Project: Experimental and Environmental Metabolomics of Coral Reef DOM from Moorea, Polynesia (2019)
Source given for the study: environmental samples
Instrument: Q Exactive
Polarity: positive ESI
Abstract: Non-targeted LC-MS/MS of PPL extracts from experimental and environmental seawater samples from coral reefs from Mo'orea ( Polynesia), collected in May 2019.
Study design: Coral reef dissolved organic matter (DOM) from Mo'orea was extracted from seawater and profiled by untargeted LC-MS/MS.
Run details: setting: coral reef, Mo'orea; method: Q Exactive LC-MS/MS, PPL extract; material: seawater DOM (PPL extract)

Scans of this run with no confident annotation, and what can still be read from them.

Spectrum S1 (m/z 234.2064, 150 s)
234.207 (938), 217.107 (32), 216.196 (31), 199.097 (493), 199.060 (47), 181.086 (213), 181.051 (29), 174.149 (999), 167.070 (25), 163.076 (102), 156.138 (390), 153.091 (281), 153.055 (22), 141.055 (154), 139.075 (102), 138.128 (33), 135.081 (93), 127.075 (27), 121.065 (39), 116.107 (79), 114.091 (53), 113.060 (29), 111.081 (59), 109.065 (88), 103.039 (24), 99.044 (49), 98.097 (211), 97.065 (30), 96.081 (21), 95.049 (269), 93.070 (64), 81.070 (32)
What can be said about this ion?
Ion C12H28NO3+, likely [M+H]+ of C12H27NO3; structure open. Confidence 0.88.
Fragment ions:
93.070 = C7H9+ (C5H19NO3 lost)
95.049 = C6H7O+ (C6H21NO2 lost)
98.097 = C6H12N+ (C6H16O3 lost)
99.044 = C5H7O2+ (C7H21NO lost)
109.065 = C7H9O+ (C5H19NO2 lost)
111.081 = C7H11O+ (C5H17NO2 lost)
114.091 = C6H12NO+ (C6H16O2 lost)
116.107 = C6H14NO+ (C6H14O2 lost)
156.138 = C9H18NO+ (C3H10O2 lost)
174.149 = C9H20NO2+ (C3H8O lost)
234.207 = precursor

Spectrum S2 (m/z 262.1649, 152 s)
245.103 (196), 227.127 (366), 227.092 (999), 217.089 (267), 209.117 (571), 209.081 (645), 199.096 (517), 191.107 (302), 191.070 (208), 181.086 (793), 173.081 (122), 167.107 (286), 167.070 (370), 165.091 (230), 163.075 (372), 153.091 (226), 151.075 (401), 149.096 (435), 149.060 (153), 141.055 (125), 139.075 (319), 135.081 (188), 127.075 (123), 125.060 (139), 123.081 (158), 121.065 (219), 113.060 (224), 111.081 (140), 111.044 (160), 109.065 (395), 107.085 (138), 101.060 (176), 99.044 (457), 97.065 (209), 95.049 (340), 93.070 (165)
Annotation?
Tentative composition C12H24NO5+. This spectrum alone may not be enough to confirm it. Confidence 0.69.
Fragment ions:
93.070 = C7H9+ (C5H15NO5 lost)
95.049 = C6H7O+ (C6H17NO4 lost)
97.065 = C6H9O+ (C6H15NO4 lost)
99.044 = C5H7O2+ (C7H17NO3 lost)
101.060 = C5H9O2+ (C7H15NO3 lost)
107.085 = C8H11+ (C4H13NO5 lost)
109.065 = C7H9O+ (C5H15NO4 lost)
111.044 = C6H7O2+ (C6H17NO3 lost)
111.081 = C7H11O+ (C5H13NO4 lost)
113.060 = C6H9O2+ (C6H15NO3 lost)
121.065 = C8H9O+ (C4H15NO4 lost)
125.060 = C7H9O2+ (C5H15NO3 lost)
127.075 = C7H11O2+ (C5H13NO3 lost)
135.081 = C9H11O+ (C3H13NO4 lost)
139.075 = C8H11O2+ (C4H13NO3 lost)
141.055 = C7H9O3+ (C5H15NO2 lost)
149.060 = C9H9O2+ (C3H15NO3 lost)
149.096 = C10H13O+ (C2H11NO4 lost)
151.075 = C9H11O2+ (C3H13NO3 lost)
153.091 = C9H13O2+ (C3H11NO3 lost)
163.075 = C10H11O2+ (C2H13NO3 lost)
165.091 = C10H13O2+ (C2H11NO3 lost)
167.070 = C9H11O3+ (C3H13NO2 lost)
167.107 = C10H15O2+ (C2H9NO3 lost)
173.081 = C8H13O4+ (C4H11NO lost)
181.086 = C10H13O3+ (C2H11NO2 lost)
191.107 = C12H15O2+ (H9NO3 lost)
199.096 = C10H15O4+ (C2H9NO lost)
209.117 = C12H17O3+ (2 H2O + NH3 lost)

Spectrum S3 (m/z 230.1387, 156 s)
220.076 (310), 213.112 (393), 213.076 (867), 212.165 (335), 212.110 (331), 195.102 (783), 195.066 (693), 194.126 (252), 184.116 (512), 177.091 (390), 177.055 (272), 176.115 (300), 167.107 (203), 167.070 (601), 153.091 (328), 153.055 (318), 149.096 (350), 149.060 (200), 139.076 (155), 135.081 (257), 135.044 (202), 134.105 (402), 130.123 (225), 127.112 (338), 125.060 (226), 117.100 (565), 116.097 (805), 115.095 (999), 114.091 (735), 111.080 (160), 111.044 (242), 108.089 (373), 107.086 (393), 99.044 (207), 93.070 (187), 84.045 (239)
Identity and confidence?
Tentative composition C11H20NO4+. Confidence 0.75.
Fragment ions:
93.070 = C7H9+ (C4H11NO4 lost)
99.044 = C5H7O2+ (C6H13NO2 lost)
107.086 = C8H11+ (C3H9NO4 lost)
111.044 = C6H7O2+ (C5H13NO2 lost)
111.080 = C7H11O+ (C4H9NO3 lost)
125.060 = C7H9O2+ (C4H11NO2 lost)
127.112 = C8H15O+ (C3H5NO3 lost)
135.044 = C8H7O2+ (C3H13NO2 lost)
135.081 = C9H11O+ (C2H9NO3 lost)
139.076 = C8H11O2+ (C3H9NO2 lost)
149.060 = C9H9O2+ (C2H11NO2 lost)
149.096 = C10H13O+ (CH7NO3 lost)
153.055 = C8H9O3+ (C3H11NO lost)
153.091 = C9H13O2+ (C2H7NO2 lost)
167.070 = C9H11O3+ (C2H9NO lost)
167.107 = C10H15O2+ (CH5NO2 lost)
177.091 = C11H13O2+ (2 H2O + NH3 lost)
195.102 = C11H15O3+ (H2O + NH3 lost)
213.112 = C11H17O4+ (NH3 lost)

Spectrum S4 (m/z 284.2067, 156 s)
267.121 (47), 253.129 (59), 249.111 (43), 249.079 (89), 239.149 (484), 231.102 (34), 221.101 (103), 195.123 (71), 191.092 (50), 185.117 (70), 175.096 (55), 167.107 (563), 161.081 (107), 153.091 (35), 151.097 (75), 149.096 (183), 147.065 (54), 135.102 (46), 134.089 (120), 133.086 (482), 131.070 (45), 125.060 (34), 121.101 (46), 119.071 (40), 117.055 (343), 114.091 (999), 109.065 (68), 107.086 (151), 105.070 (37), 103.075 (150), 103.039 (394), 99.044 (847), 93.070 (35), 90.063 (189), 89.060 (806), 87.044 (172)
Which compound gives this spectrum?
Tentative composition C12H30NO6+. Confidence 0.88.
Fragment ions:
87.044 = C4H7O2+ (C8H23NO4 lost)
89.060 = C4H9O2+ (C8H21NO4 lost)
99.044 = C5H7O2+ (C7H23NO4 lost)
103.039 = C4H7O3+ (C8H23NO3 lost)
103.075 = C5H11O2+ (C7H19NO4 lost)
107.086 = C8H11+ (C4H19NO6 lost)
109.065 = C7H9O+ (C5H21NO5 lost)
117.055 = C5H9O3+ (C7H21NO3 lost)
119.071 = C5H11O3+ (C7H19NO3 lost)
131.070 = C6H11O3+ (C6H19NO3 lost)
135.102 = C6H15O3+ (C6H15NO3 lost)
147.065 = C6H11O4+ (C6H19NO2 lost)
149.096 = C10H13O+ (C2H17NO5 lost)
151.097 = C6H15O4+ (C6H15NO2 lost)
167.107 = C10H15O2+ (C2H15NO4 lost)
185.117 = C10H17O3+ (C2H13NO3 lost)
195.123 = C8H19O5+ (C4H11NO lost)
239.149 = C10H23O6+ (C2H7N lost)

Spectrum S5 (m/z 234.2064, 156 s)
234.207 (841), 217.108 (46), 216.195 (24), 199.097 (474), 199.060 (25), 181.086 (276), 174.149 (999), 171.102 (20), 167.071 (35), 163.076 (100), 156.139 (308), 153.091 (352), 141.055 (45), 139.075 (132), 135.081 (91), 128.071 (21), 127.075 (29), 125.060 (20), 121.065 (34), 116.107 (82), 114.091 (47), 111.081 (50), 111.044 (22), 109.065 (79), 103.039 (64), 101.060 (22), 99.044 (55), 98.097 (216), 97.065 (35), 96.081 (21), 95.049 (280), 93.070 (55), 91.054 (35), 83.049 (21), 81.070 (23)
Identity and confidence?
Ion C12H28NO3+, likely [M+H]+ of C12H27NO3; structure open. Confidence 0.88.
Fragment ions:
93.070 = C7H9+ (C5H19NO3 lost)
95.049 = C6H7O+ (C6H21NO2 lost)
98.097 = C6H12N+ (C6H16O3 lost)
99.044 = C5H7O2+ (C7H21NO lost)
103.039 = C4H7O3+ (C8H21N lost)
109.065 = C7H9O+ (C5H19NO2 lost)
111.081 = C7H11O+ (C5H17NO2 lost)
114.091 = C6H12NO+ (C6H16O2 lost)
116.107 = C6H14NO+ (C6H14O2 lost)
156.139 = C9H18NO+ (C3H10O2 lost)
174.149 = C9H20NO2+ (C3H8O lost)
234.207 = precursor

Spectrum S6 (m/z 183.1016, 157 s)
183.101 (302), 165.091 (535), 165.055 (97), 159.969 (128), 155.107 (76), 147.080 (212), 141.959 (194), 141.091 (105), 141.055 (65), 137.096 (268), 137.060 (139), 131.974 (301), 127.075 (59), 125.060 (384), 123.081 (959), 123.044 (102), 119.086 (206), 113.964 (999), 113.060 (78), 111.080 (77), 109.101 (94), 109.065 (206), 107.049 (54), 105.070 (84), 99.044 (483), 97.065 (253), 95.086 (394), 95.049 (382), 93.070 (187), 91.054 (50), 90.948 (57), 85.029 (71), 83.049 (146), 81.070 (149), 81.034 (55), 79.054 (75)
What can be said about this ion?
Ion C10H15O3+, likely [M+H]+ of C10H14O3; structure open. Confidence 0.82.
Fragment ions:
79.054 = C6H7+ (C4H8O3 lost)
81.034 = C5H5O+ (C5H10O2 lost)
81.070 = C6H9+ (C4H6O3 lost)
83.049 = C5H7O+ (C5H8O2 lost)
85.029 = C4H5O2+ (C6H10O lost)
91.054 = C7H7+ (C3H8O3 lost)
93.070 = C7H9+ (C3H6O3 lost)
95.049 = C6H7O+ (C4H8O2 lost)
95.086 = C7H11+ (C3H4O3 lost)
97.065 = C6H9O+ (C4H6O2 lost)
99.044 = C5H7O2+ (C5H8O lost)
105.070 = C8H9+ (C2H6O3 lost)
107.049 = C7H7O+ (C3H8O2 lost)
109.065 = C7H9O+ (C3H6O2 lost)
109.101 = C8H13+ (C2H2O3 lost)
111.080 = C7H11O+ (C3H4O2 lost)
113.060 = C6H9O2+ (C4H6O lost)
119.086 = C9H11+ (CH2O2 + H2O lost)
123.044 = C7H7O2+ (C3H8O lost)
125.060 = C7H9O2+ (C3H6O lost)
127.075 = C7H11O2+ (C3H4O lost)
137.060 = C8H9O2+ (C2H6O lost)
137.096 = C9H13O+ (CH2O2 lost)
141.055 = C7H9O3+ (C3H6 lost)
141.091 = C8H13O2+ (C2H2O lost)
147.080 = C10H11O+ (2 H2O lost)
155.107 = C9H15O2+ (CO lost)
165.091 = C10H13O2+ (H2O lost)
183.101 = precursor

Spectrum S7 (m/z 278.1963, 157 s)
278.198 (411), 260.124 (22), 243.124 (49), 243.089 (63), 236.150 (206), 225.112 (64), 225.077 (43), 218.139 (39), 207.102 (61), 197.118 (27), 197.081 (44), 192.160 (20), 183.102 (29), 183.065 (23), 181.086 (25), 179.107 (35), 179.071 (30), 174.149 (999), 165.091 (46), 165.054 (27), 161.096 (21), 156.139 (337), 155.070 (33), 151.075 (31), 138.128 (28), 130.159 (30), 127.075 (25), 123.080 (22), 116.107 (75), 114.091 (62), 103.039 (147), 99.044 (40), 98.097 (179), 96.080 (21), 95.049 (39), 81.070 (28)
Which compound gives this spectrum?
Ion C13H28NO5+, likely [M+H]+ of C13H27NO5; structure open. Confidence 0.85.
Fragment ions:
98.097 = C6H12N+ (C7H16O5 lost)
103.039 = C4H7O3+ (C9H21NO2 lost)
114.091 = C6H12NO+ (C7H16O4 lost)
116.107 = C6H14NO+ (C7H14O4 lost)
156.139 = C9H18NO+ (C4H10O4 lost)
165.091 = C10H13O2+ (C3H15NO3 lost)
174.149 = C9H20NO2+ (C4H8O3 lost)
236.150 = C10H22NO5+ (C3H6 lost)
278.198 = precursor

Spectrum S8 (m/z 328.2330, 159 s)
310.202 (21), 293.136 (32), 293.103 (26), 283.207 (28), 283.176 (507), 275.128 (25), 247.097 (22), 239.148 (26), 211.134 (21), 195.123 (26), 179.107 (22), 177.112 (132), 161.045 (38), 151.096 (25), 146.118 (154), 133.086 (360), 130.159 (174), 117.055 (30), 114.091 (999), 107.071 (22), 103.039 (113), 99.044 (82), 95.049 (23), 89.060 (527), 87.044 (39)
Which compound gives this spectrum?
Tentative composition C14H34NO7+. Confidence 0.65.
Fragment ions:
89.060 = C4H9O2+
99.044 = C5H7O2+
103.039 = C4H7O3+
177.112 = C8H17O4+ (C6H17NO3 lost)
283.176 = C12H27O7+ (C2H7N lost)

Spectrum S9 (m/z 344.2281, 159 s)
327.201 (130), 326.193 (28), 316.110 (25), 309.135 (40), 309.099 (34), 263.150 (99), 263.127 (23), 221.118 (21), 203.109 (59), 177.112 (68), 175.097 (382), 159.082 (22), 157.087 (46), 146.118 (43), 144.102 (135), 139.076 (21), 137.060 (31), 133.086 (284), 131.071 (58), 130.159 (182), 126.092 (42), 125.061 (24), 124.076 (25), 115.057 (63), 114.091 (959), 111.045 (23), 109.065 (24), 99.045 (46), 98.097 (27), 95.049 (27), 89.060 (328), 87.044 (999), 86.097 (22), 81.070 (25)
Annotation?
Tentative composition C14H34NO8+. Class: Organooxygen compounds. Confidence 0.90.
Fragment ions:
87.044 = C4H7O2+
89.060 = C4H9O2+
99.045 = C5H7O2+
131.071 = C6H11O3+
157.087 = C8H13O3+ (C6H21NO5 lost)
175.097 = C8H15O4+ (C6H19NO4 lost)
177.112 = C8H17O4+ (C6H17NO4 lost)
263.150 = C12H23O6+ (C2H11NO2 lost)
327.201 = C14H31O8+ (NH3 lost)

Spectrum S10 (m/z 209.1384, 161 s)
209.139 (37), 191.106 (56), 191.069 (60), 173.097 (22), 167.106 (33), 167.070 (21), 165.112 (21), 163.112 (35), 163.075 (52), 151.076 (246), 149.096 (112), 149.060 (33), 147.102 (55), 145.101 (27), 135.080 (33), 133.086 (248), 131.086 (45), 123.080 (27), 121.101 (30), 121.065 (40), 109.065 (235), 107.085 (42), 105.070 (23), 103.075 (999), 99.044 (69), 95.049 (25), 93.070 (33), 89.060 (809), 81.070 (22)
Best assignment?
[M+H]+ of C9H20O5, probably COCCOCCOCCOCCO. Class: Organooxygen compounds. Confidence 0.79.
Fragment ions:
89.060 = C4H9O2+ (C5H12O3 lost)
99.044 = C5H7O2+ (C4H14O3 lost)
103.075 = C5H11O2+ (*CCOCCOC)
107.085 = C8H11+ (CH10O5 lost)
109.065 = C7H9O+ (C2H12O4 lost)
147.102 = C7H15O3+ (*CCOCCOCCOC)
209.139 = precursor
Candidates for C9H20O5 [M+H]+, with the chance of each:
COCCOCCOCCOCCO: 0.79
none of these: 0.21

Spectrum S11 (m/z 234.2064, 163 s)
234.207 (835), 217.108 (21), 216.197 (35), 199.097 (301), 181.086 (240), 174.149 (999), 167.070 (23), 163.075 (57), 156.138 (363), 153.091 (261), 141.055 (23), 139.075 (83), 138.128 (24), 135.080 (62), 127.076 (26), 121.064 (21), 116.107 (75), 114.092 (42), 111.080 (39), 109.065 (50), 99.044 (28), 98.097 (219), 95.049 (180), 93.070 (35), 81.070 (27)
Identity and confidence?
Ion C12H28NO3+, likely [M+H]+ of C12H27NO3; structure open. Confidence 0.88.
Fragment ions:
95.049 = C6H7O+ (C6H21NO2 lost)
98.097 = C6H12N+ (C6H16O3 lost)
109.065 = C7H9O+ (C5H19NO2 lost)
114.092 = C6H12NO+ (C6H16O2 lost)
116.107 = C6H14NO+ (C6H14O2 lost)
156.138 = C9H18NO+ (C3H10O2 lost)
174.149 = C9H20NO2+ (C3H8O lost)
234.207 = precursor

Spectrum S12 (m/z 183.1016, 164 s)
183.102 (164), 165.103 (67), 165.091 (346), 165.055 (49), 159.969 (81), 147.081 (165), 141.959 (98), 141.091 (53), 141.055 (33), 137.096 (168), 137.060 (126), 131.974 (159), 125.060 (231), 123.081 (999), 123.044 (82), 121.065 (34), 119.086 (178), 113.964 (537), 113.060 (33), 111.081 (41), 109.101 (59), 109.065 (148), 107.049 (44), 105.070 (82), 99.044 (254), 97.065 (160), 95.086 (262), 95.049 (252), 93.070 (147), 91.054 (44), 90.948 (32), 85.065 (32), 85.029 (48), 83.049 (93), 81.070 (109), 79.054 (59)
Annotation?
Ion C10H15O3+, likely [M+H]+ of C10H14O3; structure open. Confidence 0.81.
Fragment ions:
79.054 = C6H7+ (C4H8O3 lost)
81.070 = C6H9+ (C4H6O3 lost)
83.049 = C5H7O+ (C5H8O2 lost)
85.029 = C4H5O2+ (C6H10O lost)
91.054 = C7H7+ (C3H8O3 lost)
93.070 = C7H9+ (C3H6O3 lost)
95.049 = C6H7O+ (C4H8O2 lost)
95.086 = C7H11+ (C3H4O3 lost)
97.065 = C6H9O+ (C4H6O2 lost)
99.044 = C5H7O2+ (C5H8O lost)
105.070 = C8H9+ (C2H6O3 lost)
107.049 = C7H7O+ (C3H8O2 lost)
109.065 = C7H9O+ (C3H6O2 lost)
109.101 = C8H13+ (C2H2O3 lost)
111.081 = C7H11O+ (C3H4O2 lost)
119.086 = C9H11+ (CH2O2 + H2O lost)
123.044 = C7H7O2+ (C3H8O lost)
125.060 = C7H9O2+ (C3H6O lost)
137.060 = C8H9O2+ (C2H6O lost)
137.096 = C9H13O+ (CH2O2 lost)
141.091 = C8H13O2+ (C2H2O lost)
147.081 = C10H11O+ (2 H2O lost)
165.091 = C10H13O2+ (H2O lost)
183.102 = precursor

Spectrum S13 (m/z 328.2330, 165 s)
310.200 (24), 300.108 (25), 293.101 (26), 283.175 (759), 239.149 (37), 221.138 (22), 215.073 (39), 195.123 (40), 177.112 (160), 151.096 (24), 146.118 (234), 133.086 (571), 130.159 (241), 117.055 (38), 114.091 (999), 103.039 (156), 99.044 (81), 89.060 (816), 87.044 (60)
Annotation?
Tentative composition C14H34NO7+. Confidence 0.65.
Fragment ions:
87.044 = C4H7O2+
89.060 = C4H9O2+
99.044 = C5H7O2+
103.039 = C4H7O3+
177.112 = C8H17O4+ (C6H17NO3 lost)
195.123 = C8H19O5+ (C6H15NO2 lost)
283.175 = C12H27O7+ (C2H7N lost)

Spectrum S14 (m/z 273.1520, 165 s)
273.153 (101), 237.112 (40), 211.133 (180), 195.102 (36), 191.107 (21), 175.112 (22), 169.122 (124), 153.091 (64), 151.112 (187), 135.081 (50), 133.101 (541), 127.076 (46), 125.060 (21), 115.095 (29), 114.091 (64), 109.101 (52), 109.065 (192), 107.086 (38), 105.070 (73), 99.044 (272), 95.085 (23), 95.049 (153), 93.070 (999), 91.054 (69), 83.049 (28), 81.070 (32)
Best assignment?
Tentative composition C14H25O3S+. Confidence 0.76.
Fragment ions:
91.054 = C7H7+ (C7H18O3S lost)
93.070 = C7H9+ (C7H16O3S lost)
95.049 = C6H7O+ (C8H18O2S lost)
99.044 = C5H7O2+ (C9H18OS lost)
105.070 = C8H9+ (C6H16O3S lost)
109.065 = C7H9O+ (C7H16O2S lost)
109.101 = C8H13+ (C6H12O3S lost)
127.076 = C7H11O2+ (C7H14OS lost)
135.081 = C9H11O+ (C5H14O2S lost)
151.112 = C10H15O+ (C4H10O2S lost)
153.091 = C9H13O2+ (C5H12OS lost)
169.122 = C10H17O2+ (C4H8OS lost)
211.133 = C12H19O3+ (C2H6S lost)
273.153 = precursor

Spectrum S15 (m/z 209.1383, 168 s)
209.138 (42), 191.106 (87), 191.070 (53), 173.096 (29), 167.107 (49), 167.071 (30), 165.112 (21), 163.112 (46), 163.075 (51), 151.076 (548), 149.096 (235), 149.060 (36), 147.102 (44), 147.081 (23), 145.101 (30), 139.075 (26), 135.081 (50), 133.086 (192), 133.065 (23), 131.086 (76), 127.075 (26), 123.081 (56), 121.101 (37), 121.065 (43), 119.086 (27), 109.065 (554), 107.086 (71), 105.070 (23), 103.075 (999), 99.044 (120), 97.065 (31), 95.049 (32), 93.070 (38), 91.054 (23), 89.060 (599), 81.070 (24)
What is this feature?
Tentatively COCCOCCOCCOCCO or a related isomer (C9H20O5, [M+H]+). Confidence 0.51.
Fragment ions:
89.060 = C4H9O2+ (C5H12O3 lost)
99.044 = C5H7O2+ (C4H14O3 lost)
103.075 = C5H11O2+ (C4H10O3 lost)
107.086 = C8H11+ (CH10O5 lost)
109.065 = C7H9O+ (C2H12O4 lost)
121.065 = C8H9O+ (CH12O4 lost)
147.102 = C7H15O3+ (C2H6O2 lost)
209.138 = precursor
Candidates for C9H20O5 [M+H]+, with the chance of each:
COCCOCCOCCOCCO: 0.42
none of these: 0.58
